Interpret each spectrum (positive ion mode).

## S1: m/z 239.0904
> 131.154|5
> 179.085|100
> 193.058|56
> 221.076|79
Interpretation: Best ion formula, uncertain: C12H15O5+. This scan alone may not settle the call. Much of the strong signal is not assigned to this ion. RT = 10.4 min

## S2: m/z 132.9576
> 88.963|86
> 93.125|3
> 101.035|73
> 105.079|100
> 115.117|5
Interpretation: Reads as inorganic or metal-containing ion. This scan alone may not settle the call. (p = 0.74). RT = 10.4 min

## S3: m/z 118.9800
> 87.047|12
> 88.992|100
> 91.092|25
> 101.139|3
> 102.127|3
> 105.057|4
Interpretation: Reads as inorganic or metal-containing ion. This scan alone may not settle the call. (p = 0.78). RT = 10.4 min

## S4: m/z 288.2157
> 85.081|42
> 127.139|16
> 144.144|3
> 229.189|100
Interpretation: Best ion formula, uncertain: C15H30NO4+. This scan alone may not settle the call. Much of the strong signal is not assigned to this ion. RT = 10.4 min

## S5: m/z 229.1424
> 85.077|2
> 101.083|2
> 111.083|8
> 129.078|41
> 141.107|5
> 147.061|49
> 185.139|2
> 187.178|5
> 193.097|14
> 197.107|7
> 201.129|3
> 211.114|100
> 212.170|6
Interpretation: Ion formula C12H21O4+; adduct and structure open. This scan alone may not settle the call. Much of the strong signal is not assigned to this ion. RT = 10.4 min

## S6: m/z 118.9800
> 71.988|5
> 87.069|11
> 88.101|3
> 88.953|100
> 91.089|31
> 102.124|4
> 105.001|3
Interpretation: Reads as inorganic or metal-containing ion. This scan alone may not settle the call. (p = 0.78). RT = 10.4 min

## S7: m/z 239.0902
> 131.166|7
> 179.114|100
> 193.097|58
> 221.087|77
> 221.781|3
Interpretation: Ion formula C12H15O5+; adduct and structure open. This scan alone may not settle the call. Much of the strong signal is not assigned to this ion. RT = 10.5 min

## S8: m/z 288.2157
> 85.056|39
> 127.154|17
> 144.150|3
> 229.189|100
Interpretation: Best ion formula, uncertain: C15H30NO4+. This scan alone may not settle the call. Much of the strong signal is not assigned to this ion. RT = 10.4 min

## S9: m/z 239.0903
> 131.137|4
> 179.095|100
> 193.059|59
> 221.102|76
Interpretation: Best ion formula, uncertain: C12H15O5+. This scan alone may not settle the call. Much of the strong signal is not assigned to this ion. RT = 10.4 min

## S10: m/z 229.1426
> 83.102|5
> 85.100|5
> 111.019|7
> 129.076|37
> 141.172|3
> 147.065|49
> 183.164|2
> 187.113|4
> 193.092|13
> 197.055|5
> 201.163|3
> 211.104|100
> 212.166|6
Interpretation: Best ion formula, uncertain: C12H21O4+. This scan alone may not settle the call. Much of the strong signal is not assigned to this ion. RT = 10.4 min

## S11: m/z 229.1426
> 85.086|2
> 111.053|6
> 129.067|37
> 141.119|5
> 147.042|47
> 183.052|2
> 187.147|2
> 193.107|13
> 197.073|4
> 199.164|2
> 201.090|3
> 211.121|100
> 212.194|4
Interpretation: Best ion formula, uncertain: C12H21O4+. This scan alone may not settle the call. Much of the strong signal is not assigned to this ion. RT = 10.4 min

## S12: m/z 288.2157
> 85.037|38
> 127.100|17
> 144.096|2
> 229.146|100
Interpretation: Best ion formula, uncertain: C15H30NO4+. This scan alone may not settle the call. Much of the strong signal is not assigned to this ion. RT = 10.4 min

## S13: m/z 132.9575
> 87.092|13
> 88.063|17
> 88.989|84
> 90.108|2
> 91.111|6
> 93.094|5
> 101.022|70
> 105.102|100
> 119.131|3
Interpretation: Reads as inorganic or metal-containing ion. This scan alone may not settle the call. (p = 0.74). RT = 10.5 min

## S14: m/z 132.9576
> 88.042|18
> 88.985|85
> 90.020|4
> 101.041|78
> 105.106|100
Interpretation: Reads as inorganic or metal-containing ion. This scan alone may not settle the call. (p = 0.73). RT = 10.4 min

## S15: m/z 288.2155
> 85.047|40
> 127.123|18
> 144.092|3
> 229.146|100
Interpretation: Best ion formula, uncertain: C15H30NO4+. This scan alone may not settle the call. Much of the strong signal is not assigned to this ion. RT = 10.5 min

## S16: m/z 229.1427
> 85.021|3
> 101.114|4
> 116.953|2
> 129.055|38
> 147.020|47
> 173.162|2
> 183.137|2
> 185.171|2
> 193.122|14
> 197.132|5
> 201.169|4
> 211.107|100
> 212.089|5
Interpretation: Best ion formula, uncertain: C12H21O4+. This scan alone may not settle the call. Much of the strong signal is not assigned to this ion. RT = 10.4 min

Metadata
Organism: Homo sapiens
MS platform: LTQ Orbitrap Velos (Thermo Scientific)
Study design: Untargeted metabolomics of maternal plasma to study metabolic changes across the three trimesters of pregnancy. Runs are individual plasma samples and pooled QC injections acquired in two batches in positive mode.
Material: maternal plasma
Project: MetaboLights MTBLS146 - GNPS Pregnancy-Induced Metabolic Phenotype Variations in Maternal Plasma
